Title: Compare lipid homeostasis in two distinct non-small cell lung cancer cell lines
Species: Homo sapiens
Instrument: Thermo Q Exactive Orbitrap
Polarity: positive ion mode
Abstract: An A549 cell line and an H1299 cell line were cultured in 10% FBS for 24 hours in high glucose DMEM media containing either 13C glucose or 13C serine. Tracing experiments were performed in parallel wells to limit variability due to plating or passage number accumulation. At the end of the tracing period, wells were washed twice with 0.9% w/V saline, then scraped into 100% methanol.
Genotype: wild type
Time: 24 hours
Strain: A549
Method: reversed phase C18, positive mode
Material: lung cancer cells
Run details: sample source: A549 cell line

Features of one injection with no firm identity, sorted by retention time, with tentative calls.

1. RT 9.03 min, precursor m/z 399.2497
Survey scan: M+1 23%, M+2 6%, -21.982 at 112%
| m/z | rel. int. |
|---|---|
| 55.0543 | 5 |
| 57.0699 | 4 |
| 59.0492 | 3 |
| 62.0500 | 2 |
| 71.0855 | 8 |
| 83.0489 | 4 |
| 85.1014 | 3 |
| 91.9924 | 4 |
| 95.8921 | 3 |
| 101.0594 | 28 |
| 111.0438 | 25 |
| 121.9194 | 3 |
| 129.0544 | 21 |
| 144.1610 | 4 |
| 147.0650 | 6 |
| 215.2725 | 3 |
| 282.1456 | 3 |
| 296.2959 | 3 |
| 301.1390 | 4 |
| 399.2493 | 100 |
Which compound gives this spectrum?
Tentatively 1-O-heptyl 2-O-(6-methylheptyl) benzene-1,2-dicarboxylate, CCCCCCCOC(=O)c1ccccc1C(=O)OCCCCCC(C)C or a related isomer (C23H36O4, [M+Na]+). Likely class: Benzene and substituted derivatives. This ion alone may not settle the call.
Annotated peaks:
  55.0543 C4H7+
  57.0699 C4H9+
  59.0492 C3H7O+
  71.0855 C5H11+
  83.0489 C5H7O+
  85.1014 C6H13+
  101.0594 C5H9O2+
  111.0438 C6H7O2+
  129.0544 C6H9O3+
  147.0650 C6H11O4+
  399.2493 C23H36NaO4+ precursor

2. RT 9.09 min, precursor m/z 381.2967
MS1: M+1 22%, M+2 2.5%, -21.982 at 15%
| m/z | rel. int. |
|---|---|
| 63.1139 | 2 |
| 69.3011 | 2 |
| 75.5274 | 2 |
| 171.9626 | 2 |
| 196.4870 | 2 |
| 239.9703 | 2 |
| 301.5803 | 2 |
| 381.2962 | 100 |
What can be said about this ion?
The ion is C21H42NaO4+. This ion alone may not settle the call.

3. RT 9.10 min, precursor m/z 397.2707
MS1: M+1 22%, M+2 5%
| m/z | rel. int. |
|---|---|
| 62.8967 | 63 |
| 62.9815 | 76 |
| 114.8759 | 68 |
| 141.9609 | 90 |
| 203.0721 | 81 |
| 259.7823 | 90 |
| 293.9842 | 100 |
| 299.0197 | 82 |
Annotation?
The ion is C21H42KO4+. This ion alone may not settle the call.

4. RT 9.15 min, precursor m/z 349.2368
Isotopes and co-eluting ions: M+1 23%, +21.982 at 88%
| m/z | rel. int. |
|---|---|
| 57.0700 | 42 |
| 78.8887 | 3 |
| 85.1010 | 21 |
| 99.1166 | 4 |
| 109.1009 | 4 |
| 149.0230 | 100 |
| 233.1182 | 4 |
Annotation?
Tentatively 2-O-(8-methylnonyl) 1-O-propyl benzene-1,2-dicarboxylate, CCCOC(=O)c1ccccc1C(=O)OCCCCCCCC(C)C or a related isomer (C21H32O4, [M+H]+). Likely class: Benzene and substituted derivatives.
Annotated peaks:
  57.0700 C4H9+
  85.1010 C6H13+
  99.1166 C7H15+
  109.1009 C8H13+
  149.0230 C8H5O3+

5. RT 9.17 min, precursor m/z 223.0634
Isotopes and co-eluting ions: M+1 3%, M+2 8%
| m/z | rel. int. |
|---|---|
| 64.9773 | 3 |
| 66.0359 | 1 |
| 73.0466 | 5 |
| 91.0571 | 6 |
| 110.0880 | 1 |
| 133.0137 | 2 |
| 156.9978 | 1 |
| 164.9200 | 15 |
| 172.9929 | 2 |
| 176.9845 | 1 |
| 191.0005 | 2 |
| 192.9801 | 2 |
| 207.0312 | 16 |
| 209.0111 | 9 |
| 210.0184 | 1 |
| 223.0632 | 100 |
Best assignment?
Likely siloxane background ion.

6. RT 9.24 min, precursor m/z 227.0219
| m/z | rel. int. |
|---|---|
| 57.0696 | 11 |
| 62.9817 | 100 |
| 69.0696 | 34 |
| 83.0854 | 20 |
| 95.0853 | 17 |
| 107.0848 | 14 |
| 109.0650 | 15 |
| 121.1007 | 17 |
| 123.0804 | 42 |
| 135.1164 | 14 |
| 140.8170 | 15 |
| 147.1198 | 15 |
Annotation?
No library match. No confident formula. By mass alone: 69.0696 C5H9+, 57.0696 C4H9+. The spectrum may be mixed.

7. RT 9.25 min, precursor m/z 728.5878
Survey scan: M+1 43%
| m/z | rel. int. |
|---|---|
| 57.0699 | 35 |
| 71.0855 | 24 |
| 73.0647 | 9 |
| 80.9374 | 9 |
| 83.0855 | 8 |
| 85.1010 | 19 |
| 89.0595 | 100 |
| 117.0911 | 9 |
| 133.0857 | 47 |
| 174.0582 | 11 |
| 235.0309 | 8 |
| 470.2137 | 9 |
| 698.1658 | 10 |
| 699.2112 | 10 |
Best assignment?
Tentatively CCCCCCCCCCCCCCCCCCOCCOCCOCCOCCOCCOCCOCCOCCOCCOCCO or a related isomer (C38H78O11, [M+NH4]+). Likely class: Organooxygen compounds.
Annotated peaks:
  57.0699 C4H9+
  71.0855 C5H11+
  73.0647 C4H9O+
  83.0855 C6H11+
  85.1010 C6H13+
  117.0911 C6H13O2+
Structure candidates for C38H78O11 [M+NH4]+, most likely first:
  0.67 CCCCCCCCCCCCCCCCCCOCCOCCOCCOCCOCCOCCOCCOCCOCCOCCO
  0.33 other

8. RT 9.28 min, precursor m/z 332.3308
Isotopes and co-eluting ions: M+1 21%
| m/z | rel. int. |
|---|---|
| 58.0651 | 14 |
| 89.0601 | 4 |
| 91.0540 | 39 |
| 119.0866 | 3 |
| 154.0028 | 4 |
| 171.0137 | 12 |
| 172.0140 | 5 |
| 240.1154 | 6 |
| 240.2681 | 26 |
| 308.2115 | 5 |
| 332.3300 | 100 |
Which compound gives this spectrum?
Tentatively Benzyl-dimethyl-tetradecylammonium, CCCCCCCCCCCCCC[N+](C)(C)Cc1ccccc1 or a related isomer (C23H42N, [M]+). Likely class: Benzene and substituted derivatives.
Annotated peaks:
  58.0651 C3H8N+
  91.0540 C7H7+
  240.2681 C16H34N+
  332.3300 C23H42N+ precursor
Structure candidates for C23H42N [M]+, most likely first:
  0.61 Benzyl-dimethyl-tetradecylammonium, CCCCCCCCCCCCCC[N+](C)(C)Cc1ccccc1
  0.39 other

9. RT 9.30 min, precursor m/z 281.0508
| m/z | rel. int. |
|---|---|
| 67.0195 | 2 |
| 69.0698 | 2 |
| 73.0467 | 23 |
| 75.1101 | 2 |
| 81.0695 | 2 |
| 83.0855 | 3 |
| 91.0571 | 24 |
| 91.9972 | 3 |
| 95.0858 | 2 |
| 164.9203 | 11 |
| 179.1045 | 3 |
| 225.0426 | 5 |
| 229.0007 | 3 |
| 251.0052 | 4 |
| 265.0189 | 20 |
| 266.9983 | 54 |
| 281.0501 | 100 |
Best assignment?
Likely siloxane background ion.

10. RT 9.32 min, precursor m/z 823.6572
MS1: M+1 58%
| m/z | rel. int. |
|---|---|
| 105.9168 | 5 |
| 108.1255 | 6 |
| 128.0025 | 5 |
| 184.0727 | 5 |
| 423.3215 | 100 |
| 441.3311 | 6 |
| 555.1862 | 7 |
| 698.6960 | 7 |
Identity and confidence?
Ion formula probably C54H88NaO4+.
Annotated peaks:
  423.3215 C27H44NaO2+

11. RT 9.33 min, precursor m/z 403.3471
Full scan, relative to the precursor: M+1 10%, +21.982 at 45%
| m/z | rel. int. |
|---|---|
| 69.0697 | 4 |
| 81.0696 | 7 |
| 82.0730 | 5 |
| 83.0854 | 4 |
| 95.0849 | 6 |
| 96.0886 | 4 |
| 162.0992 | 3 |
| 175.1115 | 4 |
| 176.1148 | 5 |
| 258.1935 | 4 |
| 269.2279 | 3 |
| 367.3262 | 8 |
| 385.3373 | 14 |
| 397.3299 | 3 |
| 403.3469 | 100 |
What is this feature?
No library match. No confident formula. Precursor loses H2O to 385.3373, 2 H2O to 367.3262. By mass alone: 95.0849 C7H11+, 83.0854 C6H11+, 81.0696 C6H9+, 69.0697 C5H9+.

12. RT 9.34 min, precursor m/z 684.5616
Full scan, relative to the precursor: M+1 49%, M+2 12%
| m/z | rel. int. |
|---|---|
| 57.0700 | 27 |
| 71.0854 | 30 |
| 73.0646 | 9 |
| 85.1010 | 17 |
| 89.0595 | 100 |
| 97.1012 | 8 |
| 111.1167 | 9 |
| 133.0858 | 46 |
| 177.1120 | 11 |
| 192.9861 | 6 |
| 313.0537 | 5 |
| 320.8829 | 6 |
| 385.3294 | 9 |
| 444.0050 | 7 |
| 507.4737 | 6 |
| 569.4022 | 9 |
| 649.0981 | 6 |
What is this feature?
Tentatively CCCCCCCCCCCCCCCCCCOCCOCCOCCOCCOCCOCCOCCOCCOCCO or a related isomer (C36H74O10, [M+NH4]+). Likely class: Organooxygen compounds.
Annotated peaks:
  57.0700 C4H9+
  71.0854 C5H11+
  73.0646 C4H9O+
  85.1010 C6H13+
  97.1012 C7H13+
  111.1167 C8H15+
Structure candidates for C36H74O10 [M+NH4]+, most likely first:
  0.52 CCCCCCCCCCCCCCCCCCOCCOCCOCCOCCOCCOCCOCCOCCOCCO
  0.48 other

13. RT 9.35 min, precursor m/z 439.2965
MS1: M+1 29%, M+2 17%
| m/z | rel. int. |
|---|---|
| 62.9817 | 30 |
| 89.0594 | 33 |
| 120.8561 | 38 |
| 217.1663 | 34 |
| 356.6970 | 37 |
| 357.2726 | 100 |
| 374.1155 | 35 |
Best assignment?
The ion is C27H44KO2+. This ion alone may not settle the call. Some main peaks are unassigned, so the spectrum may be mixed.

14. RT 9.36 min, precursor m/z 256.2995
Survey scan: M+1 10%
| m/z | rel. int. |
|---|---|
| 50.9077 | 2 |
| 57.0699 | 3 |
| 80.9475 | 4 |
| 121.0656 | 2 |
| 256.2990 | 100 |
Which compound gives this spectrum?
Ion formula probably C17H38N+.

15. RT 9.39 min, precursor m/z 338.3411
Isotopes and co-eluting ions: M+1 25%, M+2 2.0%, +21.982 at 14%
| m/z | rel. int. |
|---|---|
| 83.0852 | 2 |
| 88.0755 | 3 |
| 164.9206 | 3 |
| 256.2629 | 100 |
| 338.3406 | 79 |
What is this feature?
[M+H]+ of C22H43NO; probably N-cyclohexylhexadecanamide, CCCCCCCCCCCCCCCC(=O)NC1CCCCC1 or a near isomer. Likely class: Fatty Acyls.
Annotated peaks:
  256.2629 C16H34NO+
  338.3406 C22H44NO+ precursor
Structure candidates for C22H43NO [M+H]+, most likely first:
  0.74 N-cyclohexylhexadecanamide, CCCCCCCCCCCCCCCC(=O)NC1CCCCC1
  0.26 other

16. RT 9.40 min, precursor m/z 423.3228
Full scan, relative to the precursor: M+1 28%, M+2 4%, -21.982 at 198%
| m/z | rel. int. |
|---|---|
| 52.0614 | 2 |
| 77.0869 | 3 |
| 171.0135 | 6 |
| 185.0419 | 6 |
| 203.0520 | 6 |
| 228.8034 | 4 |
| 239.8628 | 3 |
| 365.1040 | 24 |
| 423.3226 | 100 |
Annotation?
The ion is C27H44NaO2+. This ion alone may not settle the call.

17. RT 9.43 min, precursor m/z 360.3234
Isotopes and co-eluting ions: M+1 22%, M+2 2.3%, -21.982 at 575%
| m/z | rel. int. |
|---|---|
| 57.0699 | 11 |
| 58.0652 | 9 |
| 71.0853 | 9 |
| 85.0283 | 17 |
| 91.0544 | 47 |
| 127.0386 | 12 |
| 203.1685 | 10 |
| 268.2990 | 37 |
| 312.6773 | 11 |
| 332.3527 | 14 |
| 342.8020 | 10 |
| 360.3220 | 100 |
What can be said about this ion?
[M+Na]+ of C22H43NO; probably N-cyclohexylhexadecanamide, CCCCCCCCCCCCCCCC(=O)NC1CCCCC1 or a near isomer. Likely class: Fatty Acyls. This ion alone may not settle the call.
Annotated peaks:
  57.0699 C4H9+
  58.0652 C3H8N+
  71.0853 C5H11+
  91.0544 C7H7+
  268.2990 C18H38N+
  360.3220 C22H43NNaO+ precursor

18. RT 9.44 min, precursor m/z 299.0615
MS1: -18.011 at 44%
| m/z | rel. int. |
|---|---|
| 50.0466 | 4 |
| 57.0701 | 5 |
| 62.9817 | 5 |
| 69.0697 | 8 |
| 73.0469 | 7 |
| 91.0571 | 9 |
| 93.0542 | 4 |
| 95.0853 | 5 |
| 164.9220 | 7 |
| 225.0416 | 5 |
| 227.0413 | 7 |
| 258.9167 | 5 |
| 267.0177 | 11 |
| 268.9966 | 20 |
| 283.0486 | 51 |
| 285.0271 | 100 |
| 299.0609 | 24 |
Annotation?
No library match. No confident formula. By mass alone: 95.0853 C7H11+, 69.0697 C5H9+.

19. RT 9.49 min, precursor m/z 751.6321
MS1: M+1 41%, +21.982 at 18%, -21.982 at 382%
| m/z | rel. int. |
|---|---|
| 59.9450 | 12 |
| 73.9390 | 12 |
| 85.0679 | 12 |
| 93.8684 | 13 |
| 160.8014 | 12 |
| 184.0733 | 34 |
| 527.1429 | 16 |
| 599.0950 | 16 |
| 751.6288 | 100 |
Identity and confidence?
Ion formula probably C41H88N2O7P+.
